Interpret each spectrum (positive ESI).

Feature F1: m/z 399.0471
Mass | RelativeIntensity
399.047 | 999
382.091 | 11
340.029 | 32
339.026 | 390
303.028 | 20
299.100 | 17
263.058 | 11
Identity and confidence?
Likely formula C15H18Cl2N2O5 ([M+Na]+, ion C15H18Cl2N2NaO5+). This ion alone may not settle the call. (p = 0.76). RT = 197 s.
Assigned peaks: m/z 399.047 precursor; m/z 339.026 C13H14Cl2N2NaO3+ (loss of C2H4O2); m/z 303.028 C12H13Cl2N2O3+ (loss of C3H5NaO2); m/z 299.100 C14H16N2NaO4+ (loss of CH2Cl2O)

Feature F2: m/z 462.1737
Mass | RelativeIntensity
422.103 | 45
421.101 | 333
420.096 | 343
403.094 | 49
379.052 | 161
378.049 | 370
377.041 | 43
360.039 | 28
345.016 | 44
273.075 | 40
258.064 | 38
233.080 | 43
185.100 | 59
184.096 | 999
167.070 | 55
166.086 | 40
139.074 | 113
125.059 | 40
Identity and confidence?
Ion formula probably C23H28NO9+. This scan alone may not settle the call. Some main peaks are unassigned, so the spectrum may be mixed. RT = 197 s

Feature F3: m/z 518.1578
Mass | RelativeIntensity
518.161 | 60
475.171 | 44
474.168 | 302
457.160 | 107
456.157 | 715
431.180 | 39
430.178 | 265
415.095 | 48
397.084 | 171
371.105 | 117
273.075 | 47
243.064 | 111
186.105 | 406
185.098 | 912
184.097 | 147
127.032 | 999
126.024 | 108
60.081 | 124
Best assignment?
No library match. Ranked ion formulas (unconfirmed): C24H28N3O8S+, score 0.38. Mass differences fit CO2 to 474.168. Fragments with one fitting formula: 60.081 C3H10N+. RT = 197 s

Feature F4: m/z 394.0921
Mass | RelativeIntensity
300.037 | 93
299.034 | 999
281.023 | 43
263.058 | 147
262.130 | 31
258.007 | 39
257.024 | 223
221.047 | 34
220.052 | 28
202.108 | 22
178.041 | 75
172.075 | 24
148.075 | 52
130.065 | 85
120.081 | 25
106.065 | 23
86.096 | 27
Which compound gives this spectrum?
Likely formula C15H18Cl2N2O5 ([M+NH4]+, ion C15H22Cl2N3O5+). (p = 0.82). RT = 198 s.
Assigned peaks: m/z 299.034 C13H13Cl2N2O2+ (loss of C2H9NO3); m/z 281.023 C13H11Cl2N2O+; m/z 263.058 C13H12ClN2O2+; m/z 257.024 C11H11Cl2N2O+; m/z 178.041 C10H9ClN+; m/z 148.075 C9H10NO+; m/z 130.065 C9H8N+
Candidates for C15H18Cl2N2O5 [M+NH4]+, with the chance of each: CC(=O)Nc1ccc(C(O)C(COC(C)=O)NC(=O)C(Cl)Cl)cc1 (in silico) 20%; not listed 80%

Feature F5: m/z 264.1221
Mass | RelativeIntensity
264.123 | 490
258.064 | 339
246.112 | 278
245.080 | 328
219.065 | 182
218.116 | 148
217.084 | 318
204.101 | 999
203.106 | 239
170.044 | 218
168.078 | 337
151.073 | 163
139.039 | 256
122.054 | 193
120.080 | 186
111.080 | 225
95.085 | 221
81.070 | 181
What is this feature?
Likely formula C14H17NO4 ([M+H]+, ion C14H18NO4+). (p = 0.81). RT = 199 s.
Assigned peaks: m/z 264.123 precursor; m/z 246.112 C14H16NO3+ (loss of H2O); m/z 219.065 C12H11O4+ (loss of C2H7N); m/z 218.116 C13H16NO2+ (loss of CH2O2); m/z 217.084 C13H13O3+ (loss of CH5NO); m/z 204.101 C12H14NO2+ (loss of C2H4O2); m/z 203.106 C13H15O2+ (loss of CH3NO2); m/z 170.044 C7H8NO4+ (loss of C7H10); m/z 168.078 C9H12O3+•; m/z 139.039 C7H7O3+; m/z 120.080 C8H10N+; m/z 111.080 C7H11O+; m/z 95.085 C7H11+; m/z 81.070 C6H9+

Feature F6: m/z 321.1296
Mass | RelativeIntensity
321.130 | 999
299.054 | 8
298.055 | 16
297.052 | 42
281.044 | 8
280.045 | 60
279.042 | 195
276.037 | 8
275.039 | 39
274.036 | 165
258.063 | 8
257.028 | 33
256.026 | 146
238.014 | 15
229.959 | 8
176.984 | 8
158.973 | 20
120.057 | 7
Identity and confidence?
Ion formula C15H22NaO6+; adduct and structure open. This ion alone may not settle the call. RT = 200 s

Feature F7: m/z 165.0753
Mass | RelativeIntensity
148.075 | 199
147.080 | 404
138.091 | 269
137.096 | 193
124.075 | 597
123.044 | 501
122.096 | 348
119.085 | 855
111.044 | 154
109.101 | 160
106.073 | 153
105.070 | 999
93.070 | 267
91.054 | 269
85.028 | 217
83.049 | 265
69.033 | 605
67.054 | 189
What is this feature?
Likely formula C6H12O5 ([M+H]+, ion C6H13O5+). Some main peaks are unassigned, so the spectrum may be mixed. RT = 201 s

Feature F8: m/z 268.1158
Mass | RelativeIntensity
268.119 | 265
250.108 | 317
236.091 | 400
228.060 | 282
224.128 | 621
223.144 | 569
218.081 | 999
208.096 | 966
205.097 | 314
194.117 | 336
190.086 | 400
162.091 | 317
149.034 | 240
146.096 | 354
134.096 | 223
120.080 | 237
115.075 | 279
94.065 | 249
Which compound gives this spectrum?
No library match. Formula: undetermined. Mass differences fit C2H2O3 to 194.117. Fragments with one fitting formula: 146.096 C10H12N+, 134.096 C9H12N+, 120.080 C8H10N+, 115.075 C6H11O2+, 94.065 C6H8N+. Often a marker: 120.080 (phenylalanine immonium); isomers are possible. RT = 201 s

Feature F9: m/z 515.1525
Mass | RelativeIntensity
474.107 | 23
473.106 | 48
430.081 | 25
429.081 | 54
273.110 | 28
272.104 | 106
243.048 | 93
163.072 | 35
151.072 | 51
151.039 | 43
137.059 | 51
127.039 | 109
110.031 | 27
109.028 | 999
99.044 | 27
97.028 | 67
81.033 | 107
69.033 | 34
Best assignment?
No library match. Formula: undetermined. Fragments with one fitting formula: 137.059 C8H9O2+, 127.039 C6H7O3+, 109.028 C6H5O2+, 97.028 C5H5O2+, 81.033 C5H5O+. RT = 204 s

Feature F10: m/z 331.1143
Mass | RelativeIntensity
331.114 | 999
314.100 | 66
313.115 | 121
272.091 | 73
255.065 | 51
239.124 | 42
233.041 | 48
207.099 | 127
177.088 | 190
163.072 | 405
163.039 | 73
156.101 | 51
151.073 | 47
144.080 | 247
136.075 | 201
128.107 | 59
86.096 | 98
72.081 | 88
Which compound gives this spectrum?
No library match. Formula: undetermined. Fragments with one fitting formula: 156.101 C8H14NO2+, 144.080 C10H10N+, 136.075 C8H10NO+, 128.107 C7H14NO+, 86.096 C5H12N+, 72.081 C4H10N+. Often a marker: 136.075 (tyrosine immonium), 86.096 (leucine or isoleucine immonium); isomers are possible. RT = 205 s

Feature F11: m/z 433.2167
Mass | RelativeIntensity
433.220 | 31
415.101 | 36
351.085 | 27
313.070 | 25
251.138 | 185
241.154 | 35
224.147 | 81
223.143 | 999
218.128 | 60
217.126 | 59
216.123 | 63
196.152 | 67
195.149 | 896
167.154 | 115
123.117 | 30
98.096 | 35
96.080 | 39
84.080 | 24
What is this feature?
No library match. Ranked ion formulas (unconfirmed): C19H33N2O9+, score 0.38. Fragments with one fitting formula: 167.154 C10H19N2+. RT = 207 s

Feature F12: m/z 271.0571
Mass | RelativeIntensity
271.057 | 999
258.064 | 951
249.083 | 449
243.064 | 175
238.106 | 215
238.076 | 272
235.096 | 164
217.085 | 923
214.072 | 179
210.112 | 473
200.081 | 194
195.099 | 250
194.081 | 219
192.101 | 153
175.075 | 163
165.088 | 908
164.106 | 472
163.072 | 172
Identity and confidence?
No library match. Formula: undetermined. RT = 208 s

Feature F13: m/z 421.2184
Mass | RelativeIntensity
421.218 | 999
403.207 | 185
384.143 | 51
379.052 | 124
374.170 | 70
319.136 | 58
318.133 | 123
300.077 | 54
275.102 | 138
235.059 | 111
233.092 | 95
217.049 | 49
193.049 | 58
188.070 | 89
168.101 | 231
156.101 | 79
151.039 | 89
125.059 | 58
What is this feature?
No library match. Formula: undetermined. Mass differences fit H2O to 403.207. Fragments with one fitting formula: 156.101 C8H14NO2+, 125.059 C7H9O2+. RT = 208 s

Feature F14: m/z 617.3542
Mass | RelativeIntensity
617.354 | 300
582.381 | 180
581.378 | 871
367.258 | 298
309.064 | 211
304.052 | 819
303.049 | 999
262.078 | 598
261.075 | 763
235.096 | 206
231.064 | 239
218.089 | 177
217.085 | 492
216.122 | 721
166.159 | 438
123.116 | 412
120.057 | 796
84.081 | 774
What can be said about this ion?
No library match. Formula: undetermined. Mass differences fit HCl to 581.378. Fragments with one fitting formula: 166.159 C11H20N+, 123.116 C9H15+, 84.081 C5H10N+. Often a marker: 84.081 (lysine or pipecolate immonium); isomers are possible. RT = 209 s

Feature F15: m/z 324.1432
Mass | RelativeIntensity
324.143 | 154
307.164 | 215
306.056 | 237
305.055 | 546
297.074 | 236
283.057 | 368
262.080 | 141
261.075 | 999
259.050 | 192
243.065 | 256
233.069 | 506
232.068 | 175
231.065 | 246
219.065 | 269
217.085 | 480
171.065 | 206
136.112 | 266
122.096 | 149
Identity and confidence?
Reads as metal adduct ion. (p = 0.55). RT = 210 s

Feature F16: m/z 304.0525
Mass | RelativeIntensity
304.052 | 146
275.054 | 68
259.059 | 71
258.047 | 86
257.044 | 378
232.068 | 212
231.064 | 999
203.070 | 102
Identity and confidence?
Ion formula probably C15H11O7+. What was isolated is the M+1 isotope of that ion. (p = 0.81). RT = 210 s

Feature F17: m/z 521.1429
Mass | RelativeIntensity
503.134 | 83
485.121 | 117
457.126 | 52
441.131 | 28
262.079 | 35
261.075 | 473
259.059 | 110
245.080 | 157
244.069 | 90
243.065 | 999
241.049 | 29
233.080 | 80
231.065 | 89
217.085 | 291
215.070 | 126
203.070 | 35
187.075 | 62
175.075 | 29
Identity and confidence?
Ion formula probably C28H25O10+. (p = 0.81). RT = 210 s.
Assigned peaks: m/z 485.121 C28H21O8+ (loss of 2 H2O); m/z 457.126 C27H21O7+ (loss of CH2O2 + H2O); m/z 261.075 C14H13O5+; m/z 259.059 C14H11O5+; m/z 245.080 C14H13O4+; m/z 243.065 C14H11O4+; m/z 233.080 C13H13O4+; m/z 231.065 C13H11O4+; m/z 217.085 C13H13O3+; m/z 215.070 C13H11O3+; m/z 187.075 C12H11O2+

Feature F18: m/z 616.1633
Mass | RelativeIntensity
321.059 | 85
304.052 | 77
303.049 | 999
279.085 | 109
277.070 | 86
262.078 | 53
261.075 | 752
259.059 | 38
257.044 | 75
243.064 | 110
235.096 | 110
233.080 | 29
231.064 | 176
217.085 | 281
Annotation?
Likely formula C29H26O14 ([M+NH4]+, ion C29H30NO14+). This scan alone may not settle the call. (p = 0.78). RT = 211 s.
Assigned peaks: m/z 321.059 C15H13O8+; m/z 303.049 C15H11O7+; m/z 279.085 C14H15O6+; m/z 277.070 C14H13O6+; m/z 261.075 C14H13O5+; m/z 257.044 C14H9O5+; m/z 243.064 C14H11O4+; m/z 235.096 C13H15O4+; m/z 231.064 C13H11O4+; m/z 217.085 C13H13O3+

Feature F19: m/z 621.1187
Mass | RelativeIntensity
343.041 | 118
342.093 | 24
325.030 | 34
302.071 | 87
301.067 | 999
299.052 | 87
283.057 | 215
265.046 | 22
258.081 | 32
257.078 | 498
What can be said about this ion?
Ion formula probably C29H26NaO14+. This ion alone may not settle the call. (p = 0.76). RT = 211 s.
Assigned peaks: m/z 343.041 C15H12NaO8+; m/z 301.067 C14H14NaO6+; m/z 299.052 C14H12NaO6+; m/z 283.057 C14H12NaO5+; m/z 257.078 C13H14NaO4+

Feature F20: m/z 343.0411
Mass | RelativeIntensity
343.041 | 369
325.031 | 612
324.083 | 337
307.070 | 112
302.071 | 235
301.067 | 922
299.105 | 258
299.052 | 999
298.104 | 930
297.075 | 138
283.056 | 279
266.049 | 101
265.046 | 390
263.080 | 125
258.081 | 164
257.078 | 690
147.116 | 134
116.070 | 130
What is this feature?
Likely formula C15H12O8 ([M+Na]+, ion C15H12NaO8+). Some main peaks are unassigned, so the spectrum may be mixed. RT = 211 s

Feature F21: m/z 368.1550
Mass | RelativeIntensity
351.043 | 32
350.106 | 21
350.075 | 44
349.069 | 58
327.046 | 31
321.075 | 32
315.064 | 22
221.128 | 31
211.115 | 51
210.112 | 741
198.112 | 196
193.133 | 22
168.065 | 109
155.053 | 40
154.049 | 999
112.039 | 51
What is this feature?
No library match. Formula: undetermined. Fragments with one fitting formula: 168.065 C8H10NO3+, 154.049 C7H8NO3+, 112.039 C5H6NO2+. RT = 211 s

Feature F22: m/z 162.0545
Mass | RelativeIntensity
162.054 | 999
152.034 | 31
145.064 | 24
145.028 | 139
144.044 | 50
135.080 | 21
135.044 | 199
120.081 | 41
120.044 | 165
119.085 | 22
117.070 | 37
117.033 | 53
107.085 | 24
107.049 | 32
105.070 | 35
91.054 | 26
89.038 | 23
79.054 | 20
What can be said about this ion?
Likely formula C9H7NO2 ([M+H]+, ion C9H8NO2+). (p = 0.84). RT = 213 s.
Assigned peaks: m/z 162.054 precursor; m/z 145.028 C9H5O2+ (loss of NH3); m/z 144.044 C9H6NO+ (loss of H2O); m/z 135.044 C8H7O2+ (loss of HCN); m/z 120.044 C7H6NO+ (loss of C2H2O); m/z 117.033 C8H5O+ (loss of CH3NO); m/z 107.049 C7H7O+ (loss of C2HNO); m/z 91.054 C7H7+ (loss of C2HNO2); m/z 89.038 C7H5+ (loss of C2H3NO2); m/z 79.054 C6H7+ (loss of C3HNO2)
Candidates for C9H9NO3 [M+H-H2O]+, with the chance of each: 3-(3,4-dihydroxyphenyl)prop-2-enamide, NC(=O)C=Cc1ccc(O)c(O)c1 14%; N-[(E)-2-(2,4-dihydroxyphenyl)ethenyl]formamide, O=CNC=Cc1ccc(O)cc1O 5%; not listed 81%

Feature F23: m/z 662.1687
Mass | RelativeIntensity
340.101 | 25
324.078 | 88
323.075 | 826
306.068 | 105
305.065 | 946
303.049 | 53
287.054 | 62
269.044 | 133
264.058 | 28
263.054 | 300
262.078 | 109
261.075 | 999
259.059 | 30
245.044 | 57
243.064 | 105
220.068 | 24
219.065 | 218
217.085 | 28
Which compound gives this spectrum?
Ion formula probably C30H32NO16+. This ion alone may not settle the call. (p = 0.70). RT = 213 s.
Assigned peaks: m/z 323.075 C15H15O8+; m/z 305.065 C15H13O7+; m/z 303.049 C15H11O7+; m/z 287.054 C15H11O6+; m/z 269.044 C15H9O5+; m/z 263.054 C13H11O6+; m/z 261.075 C14H13O5+; m/z 245.044 C13H9O5+; m/z 243.064 C14H11O4+; m/z 219.065 C12H11O4+

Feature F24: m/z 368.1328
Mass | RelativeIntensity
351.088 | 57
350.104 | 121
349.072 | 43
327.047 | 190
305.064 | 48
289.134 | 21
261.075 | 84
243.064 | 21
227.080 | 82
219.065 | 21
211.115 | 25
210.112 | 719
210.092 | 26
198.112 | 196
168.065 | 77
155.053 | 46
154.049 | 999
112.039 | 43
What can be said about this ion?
Ion formula probably C17H22NO8+. This scan alone may not settle the call. (p = 0.81). RT = 214 s.
Assigned peaks: m/z 305.064 C15H13O7+ (loss of C2H9NO); m/z 261.075 C14H13O5+; m/z 210.112 C11H16NO3+; m/z 198.112 C10H16NO3+; m/z 168.065 C8H10NO3+; m/z 154.049 C7H8NO3+

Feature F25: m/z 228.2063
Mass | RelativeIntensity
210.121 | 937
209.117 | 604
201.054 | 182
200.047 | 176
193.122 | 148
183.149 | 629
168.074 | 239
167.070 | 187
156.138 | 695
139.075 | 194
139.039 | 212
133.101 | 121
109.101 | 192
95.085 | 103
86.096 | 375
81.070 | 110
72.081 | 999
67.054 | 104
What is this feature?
Ion formula C12H26N3O+; adduct and structure open. This scan alone may not settle the call. (p = 0.94). RT = 214 s.
Assigned peaks: m/z 183.149 C10H19N2O+ (loss of C2H7N); m/z 156.138 C9H18NO+ (loss of C3H8N2); m/z 109.101 C8H13+; m/z 95.085 C7H11+; m/z 86.096 C5H12N+; m/z 81.070 C6H9+; m/z 72.081 C4H10N+; m/z 67.054 C5H7+

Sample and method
Sample origin: Alternaria
Instrument: Q Exactive
Study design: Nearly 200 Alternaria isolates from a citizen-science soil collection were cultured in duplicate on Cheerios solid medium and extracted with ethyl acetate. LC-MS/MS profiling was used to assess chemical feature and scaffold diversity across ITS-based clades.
Material: fungal culture extract
Time: 3 weeks
Method: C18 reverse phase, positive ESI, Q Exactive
Extract: ethyl acetate
Project: Chemical and Genetic Fungal Diversity
Tags: LCMS, ALTERNARIA
